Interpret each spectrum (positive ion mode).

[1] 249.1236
Intense [>25%]: 249.1244 [precursor] | Moderate [5-25%]: 187.1232 [C12H15N2+ (loss of CH2O3)]; 231.1138 [C13H15N2O2+ (loss of H2O)] | Faint [<5%]: 81.0702 [C6H9+]; 83.0493 [C5H7O+]; 93.0702 [C7H9+]; 97.0649 [C6H9O+]; 105.0700 [C8H9+]; 109.0651 [C7H9O+]; 144.0811 [C10H10N+]; 158.0966 [C11H12N+ (loss of C2H5NO3)]; 160.0757 [C10H10NO+ (loss of C3H7NO2)]; 163.0865 [C9H11N2O+ (loss of C4H6O2)]; 167.1067 [C10H15O2+ (loss of C3H2N2O)]; 170.0966 [C12H12N+ (loss of CH5NO3)]; 172.0994 [C11H12N2+•]; 176.1075 [C11H14NO+ (loss of C2H3NO2)]; 189.0661 [C10H9N2O2+ (loss of C3H8O)]; 189.1031 [C11H13N2O+ (loss of C2H4O2)]; 190.0866 [C11H12NO2+ (loss of C2H5NO)]; 191.0819 [C10H11N2O2+ (loss of C3H6O)]; 202.0868 [C12H12NO2+ (loss of CH5NO)]; 203.0812 [C11H11N2O2+ (loss of C2H6O)]; 203.1199; 204.1021 [C12H14NO2+ (loss of CH3NO)]; 205.0985; 205.1336 [C12H17N2O+ (loss of CO2)]; 213.1021 [C13H13N2O+ (loss of 2 H2O)]; 217.0834; 221.0930 [C11H13N2O3+ (loss of C2H4)]; 221.1297; 231.0423; 231.0786; 231.1492; 232.0986; 232.1341
Annotation: C13H17N2O3+; most likely C13H16N2O3 as [M+H]+. No structure assigned. Observed at 2.0 min.

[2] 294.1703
Intense [>25%]: 294.1707 [precursor] | Faint [<5%]: 99.0442 [C5H7O2+]; 101.0600 [C5H9O2+]; 111.0442 [C6H7O2+]; 113.0598 [C6H9O2+]; 124.0759 [C7H10NO+]; 136.0757 [C8H10NO+]; 162.0915 [C10H12NO+]; 164.1075 [C10H14NO+]; 164.1436 [C11H18N+]; 192.1027 [C11H14NO2+]; 194.1178 [C11H16NO2+]; 202.0870; 203.1059; 204.1026 [C12H14NO2+ (loss of C4H10O2)]; 206.1185 [C12H16NO2+ (loss of C4H8O2)]; 213.0767; 220.0979 [C12H14NO3+ (loss of C4H10O)]; 221.1175 [C13H17O3+ (loss of C3H7NO)]; 230.0819; 230.1186 [C14H16NO2+ (loss of C2H8O2)]; 232.0974 [C13H14NO3+ (loss of C3H10O)]; 232.1347; 234.1115; 234.1491 [C14H20NO2+ (loss of C2H4O2)]; 248.0895; 248.1277 [C14H18NO3+ (loss of C2H6O)]; 248.1656 [C15H22NO2+ (loss of CH2O2)]; 249.1249; 250.1443 [C14H20NO3+ (loss of C2H4O)]; 258.1127; 259.0811; 276.0877; 276.1251; 276.1609; 277.1193
Annotation: Tentative composition C16H24NO4+. Observed at 2.1 min.

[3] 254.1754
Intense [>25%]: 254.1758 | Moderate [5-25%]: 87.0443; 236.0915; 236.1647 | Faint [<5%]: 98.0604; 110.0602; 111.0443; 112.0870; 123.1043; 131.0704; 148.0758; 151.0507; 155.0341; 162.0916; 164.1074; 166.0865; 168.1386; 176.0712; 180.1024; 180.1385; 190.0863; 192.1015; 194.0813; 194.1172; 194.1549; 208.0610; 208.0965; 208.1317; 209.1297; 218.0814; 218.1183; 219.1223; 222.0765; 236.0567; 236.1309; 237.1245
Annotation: Tentative composition C14H24NO3+. Observed at 2.1 min.

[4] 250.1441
Intense [>25%]: 250.1445 [precursor] | Moderate [5-25%]: 232.0969 | Faint [<5%]: 98.0603 [C5H8NO+]; 109.0649 [C7H9O+]; 113.0598 [C6H9O2+]; 118.0500 [C4H8NO3+]; 124.0758 [C7H10NO+]; 140.0708 [C7H10NO2+]; 141.0549 [C7H9O3+]; 146.0966 [C10H12N+]; 150.0553 [C8H8NO2+]; 155.0704 [C8H11O3+ (loss of C6H9N)]; 160.1121 [C11H14N+ (loss of C3H6O3)]; 162.0913 [C10H12NO+ (loss of C4H8O2)]; 172.1124 [C12H14N+ (loss of C2H6O3)]; 176.1066 [C11H14NO+ (loss of C3H6O2)]; 178.0867 [C10H12NO2+ (loss of C4H8O)]; 186.0915 [C12H12NO+ (loss of C2H8O2)]; 186.1271 [C13H16N+ (loss of CH2O2 + H2O)]; 188.1075 [C12H14NO+ (loss of C2H6O2)]; 190.0858 [C11H12NO2+ (loss of C3H8O)]; 190.1227 [C12H16NO+ (loss of C2H4O2)]; 192.1015 [C11H14NO2+ (loss of C3H6O)]; 204.0649; 204.1021 [C12H14NO2+ (loss of C2H6O)]; 204.1384 [C13H18NO+ (loss of CH2O2)]; 205.0979; 206.1172 [C12H16NO2+ (loss of C2H4O)]; 214.0870; 214.1227 [C14H16NO+ (loss of 2 H2O)]; 218.1013; 222.1129 [C12H16NO3+ (loss of C2H4)]; 232.0613; 232.1330 [C14H18NO2+ (loss of H2O)]; 233.0959; 233.1343
Annotation: The ion is C14H20NO3+. Observed at 2.1 min.

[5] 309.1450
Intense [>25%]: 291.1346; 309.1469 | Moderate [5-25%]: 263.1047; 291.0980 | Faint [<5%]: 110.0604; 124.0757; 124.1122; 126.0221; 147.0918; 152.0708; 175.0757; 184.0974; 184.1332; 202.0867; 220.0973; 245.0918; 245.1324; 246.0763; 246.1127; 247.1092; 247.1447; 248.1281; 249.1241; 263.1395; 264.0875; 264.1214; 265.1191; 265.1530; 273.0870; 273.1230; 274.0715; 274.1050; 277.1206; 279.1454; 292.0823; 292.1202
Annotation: Precursor loses H2O to 291.1346, 2 H2O to 273.1230, CH2O2 to 263.1395. Fragments with one fitting formula: 152.0708 C8H10NO2+, 147.0918 C9H11N2+, 124.1122 C8H14N+, 124.0757 C7H10NO+, 110.0604 C6H8NO+. No formula scored well. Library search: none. Observed at 2.1 min.

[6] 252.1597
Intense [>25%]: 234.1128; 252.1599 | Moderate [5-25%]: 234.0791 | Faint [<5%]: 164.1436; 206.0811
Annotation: Tentative composition C14H22NO3+. Observed at 2.1 min.

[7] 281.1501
Intense [>25%]: 281.1507 [precursor] | Moderate [5-25%]: 245.1289 [C14H17N2O2+ (loss of 2 H2O)]; 263.1036; 263.1395 [C14H19N2O3+ (loss of H2O)] | Faint [<5%]: 122.0713; 123.0792; 136.0619; 136.0756 [C8H10NO+]; 162.0418; 177.1024 [C10H13N2O+]; 192.1022 [C11H14NO2+ (loss of C3H7NO2)]; 193.1343 [C11H17N2O+ (loss of C3H4O3)]; 207.1138 [C11H15N2O2+ (loss of C3H6O2)]; 217.0976 [C12H13N2O2+ (loss of C2H8O2)]; 218.0819 [C12H12NO3+ (loss of C2H9NO)]; 218.1183 [C13H16NO2+ (loss of CH5NO2)]; 219.1144; 219.1490 [C13H19N2O+ (loss of CH2O3)]; 220.0970 [C12H14NO3+ (loss of C2H7NO)]; 221.0932 [C11H13N2O3+ (loss of C3H8O)]; 235.1098; 235.1448 [C13H19N2O2+ (loss of CH2O2)]; 236.0904; 237.1235 [C12H17N2O3+ (loss of C2H4O)]; 245.0939; 246.0767; 249.0866; 264.0867; 264.1219
Annotation: The ion is C14H21N2O4+. This scan alone may not settle the call. Observed at 2.1 min.

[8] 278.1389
Intense [>25%]: 278.1398 [precursor] | Moderate [5-25%]: 260.0927 | Faint [<5%]: 85.0286 [C4H5O2+]; 95.0492 [C6H7O+]; 109.0651 [C7H9O+]; 111.0443 [C6H7O2+]; 113.0596 [C6H9O2+]; 155.0710 [C8H11O3+]; 158.0813 [C7H12NO3+]; 162.0918 [C10H12NO+]; 163.0870; 169.0861 [C9H13O3+]; 176.1435 [C12H18N+]; 179.0706 [C10H11O3+ (loss of C5H9NO)]; 183.1017 [C10H15O3+ (loss of C5H5NO)]; 190.0858 [C11H12NO2+ (loss of C4H8O2)]; 197.0808 [C10H13O4+ (loss of C5H7N)]; 204.1028 [C12H14NO2+ (loss of C3H6O2)]; 214.0868 [C13H12NO2+ (loss of C2H8O2)]; 214.1241; 216.1025 [C13H14NO2+ (loss of C2H6O2)]; 216.1382 [C14H18NO+ (loss of CH2O3)]; 217.0737; 218.0825; 218.1166; 225.0759; 232.0963 [C13H14NO3+ (loss of C2H6O)]; 232.1333 [C14H18NO2+ (loss of CH2O2)]; 234.1466; 237.1234; 243.0875; 250.1088; 260.1286 [C15H18NO3+ (loss of H2O)]; 260.1626; 261.0922; 261.1249
Annotation: Tentative composition C15H20NO4+. Observed at 2.2 min.

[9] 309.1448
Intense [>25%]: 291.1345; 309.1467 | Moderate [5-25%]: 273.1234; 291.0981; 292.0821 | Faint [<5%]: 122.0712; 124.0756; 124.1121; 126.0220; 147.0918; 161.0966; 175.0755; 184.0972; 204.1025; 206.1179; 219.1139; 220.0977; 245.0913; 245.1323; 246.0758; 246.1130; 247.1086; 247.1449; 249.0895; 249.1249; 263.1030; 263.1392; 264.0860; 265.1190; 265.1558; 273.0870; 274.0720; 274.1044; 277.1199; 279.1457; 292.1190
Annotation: Precursor loses H2O to 291.1345, 2 H2O to 273.1234, CH2O2 to 263.1392, C2H6O to 263.1030. Fragments with one fitting formula: 147.0918 C9H11N2+, 124.1121 C8H14N+, 124.0756 C7H10NO+, 122.0712 C6H8N3+. No formula scored well. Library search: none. Observed at 2.2 min.

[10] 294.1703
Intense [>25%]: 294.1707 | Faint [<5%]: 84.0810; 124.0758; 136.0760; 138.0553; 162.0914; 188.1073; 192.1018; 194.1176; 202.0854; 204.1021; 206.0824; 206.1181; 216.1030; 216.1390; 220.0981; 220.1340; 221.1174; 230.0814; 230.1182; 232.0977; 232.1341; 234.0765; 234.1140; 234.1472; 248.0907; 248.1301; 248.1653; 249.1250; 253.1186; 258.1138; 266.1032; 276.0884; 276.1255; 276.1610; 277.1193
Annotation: Tentative composition C16H24NO4+. Observed at 2.3 min.

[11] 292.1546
Intense [>25%]: 292.1556 [precursor] | Moderate [5-25%]: 274.1449 [C16H20NO3+ (loss of H2O)] | Faint [<5%]: 95.0492 [C6H7O+]; 96.0809 [C6H10N+]; 99.0442 [C5H7O2+]; 110.0964 [C7H12N+]; 111.0441 [C6H7O2+]; 122.0602 [C7H8NO+]; 126.0552 [C6H8NO2+]; 138.0553 [C7H8NO2+]; 139.0394 [C7H7O3+]; 140.0706 [C7H10NO2+]; 148.0757 [C9H10NO+]; 150.0551 [C8H8NO2+]; 154.0864 [C8H12NO2+]; 155.0707 [C8H11O3+]; 162.0915 [C10H12NO+]; 168.0658 [C8H10NO3+]; 176.1438 [C12H18N+]; 182.0816 [C9H12NO3+]; 192.0657 [C10H10NO3+]; 193.0873; 211.0604; 211.0965 [C11H15O4+ (loss of C5H7N)]; 230.1187 [C14H16NO2+ (loss of C2H6O2)]; 232.1337 [C14H18NO2+ (loss of C2H4O2)]; 239.0916; 246.1102; 246.1507; 248.1298; 256.1326 [C16H18NO2+ (loss of 2 H2O)]; 257.0663; 257.1035; 274.1093; 275.1077; 275.1414
Annotation: C16H22NO4+; most likely C16H21NO4 as [M+H]+. No structure assigned. Observed at 2.3 min.
Structure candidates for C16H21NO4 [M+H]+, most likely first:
0.19 COc1ccc(NC(=O)CC2(CC(=O)O)CCCC2)cc1
0.04 CN1CC(C)(C)Oc2ccc(C(=O)CCCC(=O)O)cc21
0.77 other

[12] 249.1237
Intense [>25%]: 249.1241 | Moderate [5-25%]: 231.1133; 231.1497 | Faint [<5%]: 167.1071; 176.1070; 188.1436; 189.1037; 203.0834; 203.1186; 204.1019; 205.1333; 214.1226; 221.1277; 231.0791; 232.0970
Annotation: The ion is C13H17N2O3+. Observed at 2.3 min.

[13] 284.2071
Intense [>25%]: 89.0599 [C4H9O2+]; 133.0861 [C6H13O3+]; 239.1493 [C10H23O6+ (loss of C2H7N)] | Moderate [5-25%]: 151.0967 [C6H15O4+]; 177.1124 | Faint [<5%]: 195.1230 [C8H19O5+ (loss of C4H11NO)]
Annotation: Tentatively 3,6,9,12,15-Pentaoxaheptadecan-1-ol, CCOCCOCCOCCOCCOCCO (C12H26O6, [M+NH4]+). Class: Organooxygen compounds. Observed at 2.3 min.
Structure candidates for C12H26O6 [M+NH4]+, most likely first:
0.54 3,6,9,12,15-Pentaoxaheptadecan-1-ol, CCOCCOCCOCCOCCOCCO
0.46 other

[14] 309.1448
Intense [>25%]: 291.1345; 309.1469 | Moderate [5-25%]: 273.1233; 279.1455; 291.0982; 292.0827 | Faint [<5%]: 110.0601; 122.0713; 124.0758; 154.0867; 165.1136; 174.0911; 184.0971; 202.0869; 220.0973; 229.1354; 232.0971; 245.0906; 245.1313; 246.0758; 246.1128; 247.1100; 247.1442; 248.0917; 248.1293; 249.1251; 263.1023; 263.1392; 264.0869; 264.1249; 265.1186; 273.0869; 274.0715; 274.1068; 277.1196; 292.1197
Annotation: Precursor loses H2O to 291.1345, 2 H2O to 273.1233, CH2O2 to 263.1392, C2H6O to 263.1023. Fragments with one fitting formula: 174.0911 C11H12NO+, 165.1136 C8H13N4+, 154.0867 C8H12NO2+, 124.0758 C7H10NO+, 122.0713 C6H8N3+, 110.0601 C6H8NO+. No formula scored well. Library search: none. Observed at 2.3 min.

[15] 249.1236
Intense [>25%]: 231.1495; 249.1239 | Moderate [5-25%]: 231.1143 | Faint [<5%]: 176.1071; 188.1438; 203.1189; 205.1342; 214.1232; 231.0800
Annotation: The ion is C13H17N2O3+. This scan alone may not settle the call. Observed at 2.4 min.

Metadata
Source given for the study: environmental samples
Instrument: Q Exactive
Material: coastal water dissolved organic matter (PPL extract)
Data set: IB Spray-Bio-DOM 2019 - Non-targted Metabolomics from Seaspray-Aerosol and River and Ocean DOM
